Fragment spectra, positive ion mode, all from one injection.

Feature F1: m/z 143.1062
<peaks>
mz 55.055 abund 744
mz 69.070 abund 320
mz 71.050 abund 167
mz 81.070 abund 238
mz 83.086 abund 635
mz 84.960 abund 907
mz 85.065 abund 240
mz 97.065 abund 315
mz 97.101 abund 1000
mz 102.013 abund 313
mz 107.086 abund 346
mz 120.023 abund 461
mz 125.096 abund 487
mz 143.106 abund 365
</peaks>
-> C8H15O2+; most likely C8H14O2 as [M+H]+. No structure assigned. Estimated probability 0.80. Eluted at 0.1 min.
Annotated peaks: 55.055: C4H7+; 69.070: C5H9+; 71.050: C4H7O+; 81.070: C6H9+; 83.086: C6H11+; 85.065: C5H9O+; 97.065: C6H9O+; 97.101: C7H13+; 107.086: C8H11+; 125.096: C8H13O+; 143.106: C8H15O2+ precursor

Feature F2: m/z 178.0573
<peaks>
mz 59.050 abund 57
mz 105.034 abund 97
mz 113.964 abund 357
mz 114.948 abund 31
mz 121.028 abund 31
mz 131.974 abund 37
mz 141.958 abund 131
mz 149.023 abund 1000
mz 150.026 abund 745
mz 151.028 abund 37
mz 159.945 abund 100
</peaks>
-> Neutral losses: C2H4 to 150.026. No formula scored well. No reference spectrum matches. Eluted at 0.6 min.

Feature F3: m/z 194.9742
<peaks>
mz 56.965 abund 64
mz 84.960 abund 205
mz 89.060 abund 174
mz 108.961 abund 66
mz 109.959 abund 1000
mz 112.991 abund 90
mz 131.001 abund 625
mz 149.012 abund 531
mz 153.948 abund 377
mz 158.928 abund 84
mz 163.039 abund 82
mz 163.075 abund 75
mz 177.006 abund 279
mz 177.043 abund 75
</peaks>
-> Likely inorganic or metal-containing ion. This scan alone may not settle the call. Estimated probability 0.78. Eluted at 1.3 min.

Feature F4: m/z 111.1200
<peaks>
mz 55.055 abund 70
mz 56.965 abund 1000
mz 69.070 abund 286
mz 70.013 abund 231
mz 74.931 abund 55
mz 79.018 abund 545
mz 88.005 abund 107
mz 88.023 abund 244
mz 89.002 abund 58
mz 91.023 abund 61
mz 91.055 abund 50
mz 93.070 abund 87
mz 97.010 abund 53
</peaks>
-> No formula scored well. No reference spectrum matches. Eluted at 1.4 min.

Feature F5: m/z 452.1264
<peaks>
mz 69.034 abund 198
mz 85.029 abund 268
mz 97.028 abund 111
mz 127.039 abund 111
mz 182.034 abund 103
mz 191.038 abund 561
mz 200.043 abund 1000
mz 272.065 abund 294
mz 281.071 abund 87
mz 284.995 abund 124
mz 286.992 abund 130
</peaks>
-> Neutral losses: C6H12O6 to 272.065. By mass alone: 85.029 C4H5O2+. No formula scored well. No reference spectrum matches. Eluted at 1.5 min.

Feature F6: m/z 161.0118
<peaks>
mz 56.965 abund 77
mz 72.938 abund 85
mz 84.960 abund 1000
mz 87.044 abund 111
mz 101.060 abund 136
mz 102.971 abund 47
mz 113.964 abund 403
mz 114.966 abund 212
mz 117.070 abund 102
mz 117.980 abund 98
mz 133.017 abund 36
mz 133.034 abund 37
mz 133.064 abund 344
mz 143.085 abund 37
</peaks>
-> Likely inorganic or metal-containing ion. Estimated probability 0.80. Eluted at 1.7 min.

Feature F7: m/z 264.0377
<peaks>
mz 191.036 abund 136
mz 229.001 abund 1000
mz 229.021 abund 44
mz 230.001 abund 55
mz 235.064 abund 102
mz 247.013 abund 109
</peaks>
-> Neutral losses: NH3 to 247.013, H2O + NH3 to 229.001. No formula scored well. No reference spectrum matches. Eluted at 2.1 min.

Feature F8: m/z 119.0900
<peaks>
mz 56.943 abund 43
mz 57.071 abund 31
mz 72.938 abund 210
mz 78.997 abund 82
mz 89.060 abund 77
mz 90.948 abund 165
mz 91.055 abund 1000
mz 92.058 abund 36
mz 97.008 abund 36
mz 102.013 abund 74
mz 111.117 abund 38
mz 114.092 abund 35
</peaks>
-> No formula scored well. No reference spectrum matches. Eluted at 2.3 min.

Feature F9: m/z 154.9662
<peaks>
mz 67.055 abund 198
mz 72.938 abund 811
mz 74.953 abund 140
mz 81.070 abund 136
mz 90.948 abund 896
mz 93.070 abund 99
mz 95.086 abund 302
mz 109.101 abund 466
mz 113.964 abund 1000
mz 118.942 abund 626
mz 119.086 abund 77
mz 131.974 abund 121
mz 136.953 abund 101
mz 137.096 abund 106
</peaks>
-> Likely iron adduct ion: FeC4H5NO2+. Estimated probability 0.92. Eluted at 2.5 min.

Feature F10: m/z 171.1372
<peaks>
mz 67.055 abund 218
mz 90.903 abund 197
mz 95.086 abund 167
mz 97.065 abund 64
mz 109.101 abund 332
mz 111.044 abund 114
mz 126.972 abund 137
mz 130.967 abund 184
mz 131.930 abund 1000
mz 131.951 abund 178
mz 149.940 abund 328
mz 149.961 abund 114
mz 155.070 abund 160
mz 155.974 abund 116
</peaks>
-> C10H19O2+; most likely C10H18O2 as [M+H]+. No structure assigned. Much of the strong signal is not assigned to this ion. Eluted at 2.7 min.

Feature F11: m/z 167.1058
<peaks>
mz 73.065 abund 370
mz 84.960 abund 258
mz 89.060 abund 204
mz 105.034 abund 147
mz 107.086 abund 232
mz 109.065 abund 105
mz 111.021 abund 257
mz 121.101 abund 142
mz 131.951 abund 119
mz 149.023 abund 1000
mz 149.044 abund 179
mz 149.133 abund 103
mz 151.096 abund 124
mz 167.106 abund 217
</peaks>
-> C10H15O2+; most likely C10H14O2 as [M+H]+. No structure assigned. Much of the strong signal is not assigned to this ion. Eluted at 3.4 min.

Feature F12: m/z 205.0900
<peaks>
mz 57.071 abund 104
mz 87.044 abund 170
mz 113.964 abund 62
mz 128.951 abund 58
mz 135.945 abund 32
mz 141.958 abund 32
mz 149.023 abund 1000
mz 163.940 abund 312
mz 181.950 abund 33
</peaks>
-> By mass alone: 87.044 C4H7O2+, 57.071 C4H9+. No formula scored well. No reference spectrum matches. Eluted at 3.9 min.

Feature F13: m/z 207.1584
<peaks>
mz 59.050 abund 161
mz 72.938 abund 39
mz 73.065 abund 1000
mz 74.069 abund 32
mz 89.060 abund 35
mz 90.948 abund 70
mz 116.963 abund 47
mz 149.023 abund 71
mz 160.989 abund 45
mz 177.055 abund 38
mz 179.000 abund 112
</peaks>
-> C10H23O4+; most likely C10H22O4 as [M+H]+. No structure assigned. This scan alone may not settle the call. Estimated probability 0.91. Eluted at 4.1 min.
Possible structures for C10H22O4 [M+H]+ (probability): COCC(C)OCC(C)OCC(C)O 0.38; 2-[2-(2-methoxypropoxy)propoxy]propan-1-ol, COC(C)COC(C)COC(C)CO 0.07; 1-[2-(2-methoxypropoxy)propoxy]propan-2-ol, COC(C)COC(C)COCC(C)O 0.03; 1-[2-(1-methoxypropan-2-yloxy)propoxy]propan-2-ol, COCC(C)OC(C)COCC(C)O 0.03; 1-[1-(2-methoxypropoxy)propan-2-yloxy]propan-2-ol, COC(C)COCC(C)OCC(C)O 0.03; none of these 0.46
Annotated peaks: 59.050: C3H7O+; 73.065: C4H9O+

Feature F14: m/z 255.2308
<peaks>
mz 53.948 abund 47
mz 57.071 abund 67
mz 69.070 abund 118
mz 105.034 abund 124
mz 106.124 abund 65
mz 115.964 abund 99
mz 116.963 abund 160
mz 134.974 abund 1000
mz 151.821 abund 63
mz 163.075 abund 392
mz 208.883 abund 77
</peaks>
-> By mass alone: 69.070 C5H9+, 57.071 C4H9+. No formula scored well. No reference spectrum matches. Eluted at 4.6 min.

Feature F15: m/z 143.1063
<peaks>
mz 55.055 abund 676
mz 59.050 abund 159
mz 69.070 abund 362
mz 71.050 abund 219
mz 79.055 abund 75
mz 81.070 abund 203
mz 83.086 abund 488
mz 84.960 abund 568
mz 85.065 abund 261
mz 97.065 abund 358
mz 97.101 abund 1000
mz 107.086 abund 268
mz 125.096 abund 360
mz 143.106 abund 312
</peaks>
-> C8H15O2+; most likely C8H14O2 as [M+H]+. No structure assigned. Estimated probability 0.81. Eluted at 4.7 min.
Annotated peaks: 55.055: C4H7+; 59.050: C3H7O+; 69.070: C5H9+; 71.050: C4H7O+; 79.055: C6H7+; 81.070: C6H9+; 83.086: C6H11+; 85.065: C5H9O+; 97.065: C6H9O+; 97.101: C7H13+; 107.086: C8H11+; 125.096: C8H13O+; 143.106: C8H15O2+ precursor

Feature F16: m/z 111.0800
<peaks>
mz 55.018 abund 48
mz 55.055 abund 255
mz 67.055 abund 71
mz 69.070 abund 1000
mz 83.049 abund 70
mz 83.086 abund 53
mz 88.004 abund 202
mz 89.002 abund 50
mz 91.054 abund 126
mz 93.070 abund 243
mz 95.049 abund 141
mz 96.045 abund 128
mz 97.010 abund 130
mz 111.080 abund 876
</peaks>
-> C7H11O+; most likely C7H10O as [M+H]+. No structure assigned. Class: Organooxygen compounds. Estimated probability 0.73. Eluted at 5.7 min.
Possible structures for C7H10O [M+H]+ (probability): hepta-3,5-dien-2-one, CC=CC=CC(C)=O 0.12; 4-methylhexa-3,5-dien-2-one, C=CC(C)=CC(C)=O 0.06; none of these 0.82
Annotated peaks: 55.018: C3H3O+; 55.055: C4H7+; 67.055: C5H7+; 69.070: C5H9+; 83.049: C5H7O+; 83.086: C6H11+; 93.070: C7H9+; 95.049: C6H7O+; 111.080: C7H11O+ precursor

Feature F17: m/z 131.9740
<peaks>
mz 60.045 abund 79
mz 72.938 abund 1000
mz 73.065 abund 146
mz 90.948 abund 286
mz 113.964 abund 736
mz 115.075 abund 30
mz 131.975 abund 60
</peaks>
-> Likely inorganic or metal-containing ion. Estimated probability 0.80. Eluted at 6.1 min.

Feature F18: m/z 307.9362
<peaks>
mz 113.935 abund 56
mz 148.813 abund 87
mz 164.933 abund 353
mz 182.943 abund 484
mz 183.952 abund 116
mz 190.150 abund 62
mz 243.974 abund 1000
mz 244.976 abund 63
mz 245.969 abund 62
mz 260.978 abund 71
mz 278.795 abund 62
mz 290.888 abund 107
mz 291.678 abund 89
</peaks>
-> Likely inorganic or metal-containing ion. Estimated probability 0.80. Eluted at 6.6 min.

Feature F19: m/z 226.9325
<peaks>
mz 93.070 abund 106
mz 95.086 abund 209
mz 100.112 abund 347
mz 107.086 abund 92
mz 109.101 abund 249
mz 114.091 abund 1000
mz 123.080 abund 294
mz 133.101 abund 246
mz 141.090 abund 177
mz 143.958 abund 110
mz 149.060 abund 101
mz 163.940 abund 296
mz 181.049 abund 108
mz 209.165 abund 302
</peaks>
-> No formula scored well. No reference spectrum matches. Eluted at 7.2 min.

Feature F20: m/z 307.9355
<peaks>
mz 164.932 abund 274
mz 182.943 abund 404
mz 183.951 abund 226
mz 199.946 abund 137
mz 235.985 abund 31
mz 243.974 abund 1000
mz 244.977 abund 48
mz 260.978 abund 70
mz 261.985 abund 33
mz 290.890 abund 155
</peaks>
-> Likely inorganic or metal-containing ion. Estimated probability 0.80. Eluted at 7.4 min.

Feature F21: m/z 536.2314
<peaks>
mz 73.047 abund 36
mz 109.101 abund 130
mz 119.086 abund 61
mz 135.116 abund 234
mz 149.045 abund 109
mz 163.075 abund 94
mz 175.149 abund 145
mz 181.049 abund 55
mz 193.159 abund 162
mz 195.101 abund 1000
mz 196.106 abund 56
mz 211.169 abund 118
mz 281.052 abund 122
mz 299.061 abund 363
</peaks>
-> By mass alone: 119.086 C9H11+, 109.101 C8H13+. No formula scored well. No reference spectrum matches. Eluted at 7.5 min.

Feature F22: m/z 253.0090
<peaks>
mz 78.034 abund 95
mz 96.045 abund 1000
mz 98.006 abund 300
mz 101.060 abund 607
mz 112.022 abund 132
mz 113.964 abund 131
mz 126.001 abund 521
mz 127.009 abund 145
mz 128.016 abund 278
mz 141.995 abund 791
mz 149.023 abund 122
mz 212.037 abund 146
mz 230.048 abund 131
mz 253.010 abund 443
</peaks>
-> Likely Dipyrithione, [O-][n+]1ccccc1SSc1cccc[n+]1[O-] or a close isomer (C10H8N2O2S2, [M+H]+). Class: Pyridines and derivatives. Estimated probability 0.88. Eluted at 7.7 min.
Possible structures for C10H8N2O2S2 [M+H]+ (probability): Dipyrithione, [O-][n+]1ccccc1SSc1cccc[n+]1[O-] 0.43; none of these 0.57
Annotated peaks: 78.034: C5H4N+; 96.045: C5H6NO+; 98.006: C4H4NS+; 112.022: C5H6NS+; 113.964: C3NO2S+; 126.001: C5H4NOS+; 128.016: C5H6NOS+; 141.995: C5H4NO2S+; 253.010: C10H9N2O2S2+ precursor

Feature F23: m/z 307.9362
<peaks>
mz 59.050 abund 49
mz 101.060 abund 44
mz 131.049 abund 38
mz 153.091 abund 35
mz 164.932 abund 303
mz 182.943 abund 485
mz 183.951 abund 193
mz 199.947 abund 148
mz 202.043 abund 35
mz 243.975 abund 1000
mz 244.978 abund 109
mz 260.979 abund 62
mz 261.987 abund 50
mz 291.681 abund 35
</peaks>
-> Likely inorganic or metal-containing ion. Estimated probability 0.80. Eluted at 8.0 min.

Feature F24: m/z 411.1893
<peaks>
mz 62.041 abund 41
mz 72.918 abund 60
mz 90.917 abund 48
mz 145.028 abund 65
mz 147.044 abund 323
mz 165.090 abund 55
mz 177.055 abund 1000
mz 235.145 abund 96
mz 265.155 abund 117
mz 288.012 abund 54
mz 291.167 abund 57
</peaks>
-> [M+H]+ of C23H26N2O5; best candidate, uncertain: COc1cc(C=CC(=O)NCCCCNC(=O)C=Cc2ccc(O)cc2)ccc1O. Estimated probability 0.70. Eluted at 8.0 min.
Possible structures for C23H26N2O5 [M+H]+ (probability): COc1cc(C=CC(=O)NCCCCNC(=O)C=Cc2ccc(O)cc2)ccc1O 0.70; Coumaroyl feruloylputrescine, COc1cc(C=CC(=O)N(CCCCN)C(=O)C=Cc2ccc(O)cc2)ccc1O 0.04; none of these 0.26
Annotated peaks: 145.028: C9H5O2+; 147.044: C9H7O2+; 165.090: C10H13O2+; 177.055: C10H9O3+; 235.145: C13H19N2O2+; 265.155: C14H21N2O3+

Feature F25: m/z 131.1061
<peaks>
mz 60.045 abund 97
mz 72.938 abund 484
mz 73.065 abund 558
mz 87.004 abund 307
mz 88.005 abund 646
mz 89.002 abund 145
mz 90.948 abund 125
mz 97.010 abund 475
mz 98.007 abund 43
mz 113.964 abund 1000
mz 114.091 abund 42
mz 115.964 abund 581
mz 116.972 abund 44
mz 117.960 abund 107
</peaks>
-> C7H15O2+; most likely C7H14O2 as [M+H]+. No structure assigned. Much of the strong signal is not assigned to this ion. Eluted at 8.1 min.

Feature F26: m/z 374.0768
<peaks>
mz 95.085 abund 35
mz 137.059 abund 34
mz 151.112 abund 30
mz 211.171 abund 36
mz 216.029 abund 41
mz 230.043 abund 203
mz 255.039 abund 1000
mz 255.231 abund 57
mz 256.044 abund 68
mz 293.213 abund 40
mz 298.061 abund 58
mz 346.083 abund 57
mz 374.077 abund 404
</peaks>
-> Tentative composition C20H12N3O5+. Another ion of the same compound would help confirm this. Estimated probability 0.87. Eluted at 8.2 min.
Annotated peaks: 216.029: C11H6NO4+; 230.043: C12H8NO4+; 255.039: C13H7N2O4+; 346.083: C19H12N3O4+; 374.077: C20H12N3O5+ precursor

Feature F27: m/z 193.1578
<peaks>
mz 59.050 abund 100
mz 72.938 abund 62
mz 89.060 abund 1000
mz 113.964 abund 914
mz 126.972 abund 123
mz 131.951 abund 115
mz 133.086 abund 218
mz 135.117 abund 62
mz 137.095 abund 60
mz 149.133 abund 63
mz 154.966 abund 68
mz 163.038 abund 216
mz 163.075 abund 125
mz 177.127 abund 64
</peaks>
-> Composition C13H21O+; not identified further. This scan alone may not settle the call. Much of the strong signal is not assigned to this ion. Eluted at 8.4 min.

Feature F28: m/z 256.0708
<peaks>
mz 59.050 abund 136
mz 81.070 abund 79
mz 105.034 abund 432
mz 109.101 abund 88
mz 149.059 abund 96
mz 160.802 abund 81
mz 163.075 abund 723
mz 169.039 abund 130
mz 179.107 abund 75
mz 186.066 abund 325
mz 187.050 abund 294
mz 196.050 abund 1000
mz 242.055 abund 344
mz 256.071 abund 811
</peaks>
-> Neutral losses: C2H4O2 to 196.050. Formula candidates: C13H10N3O3+ 0.88. If right, neutral C13H9N3O3, [M+H]+. Assuming C13H10N3O3+: main product ions: 242.055 C12H8N3O3+, 196.050 C11H6N3O+, 187.050 C10H7N2O2+, 186.066 C10H8N3O+, 105.034 C7H5O+. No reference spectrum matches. Eluted at 8.4 min.

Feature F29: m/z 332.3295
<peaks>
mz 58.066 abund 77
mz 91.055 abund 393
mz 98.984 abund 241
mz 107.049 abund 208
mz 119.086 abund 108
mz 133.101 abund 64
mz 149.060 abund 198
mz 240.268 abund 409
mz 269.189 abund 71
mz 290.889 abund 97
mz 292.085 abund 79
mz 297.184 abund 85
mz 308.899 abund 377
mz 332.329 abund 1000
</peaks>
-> Likely Benzyl-dimethyl-tetradecylammonium, CCCCCCCCCCCCCC[N+](C)(C)Cc1ccccc1 or a close isomer (C23H42N, [M]+). Eluted at 8.5 min.

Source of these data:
Listed for the study as a whole: Bacteria, Fungi
Mass spectrometer: Q Exactive Plus
Study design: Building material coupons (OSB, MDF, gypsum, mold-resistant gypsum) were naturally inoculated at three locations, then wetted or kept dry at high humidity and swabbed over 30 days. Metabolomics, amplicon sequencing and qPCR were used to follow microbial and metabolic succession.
Material: building material coupon swab
Setting: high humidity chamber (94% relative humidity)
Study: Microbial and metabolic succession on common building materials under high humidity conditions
Keywords: metabolomics, built environment
MassIVE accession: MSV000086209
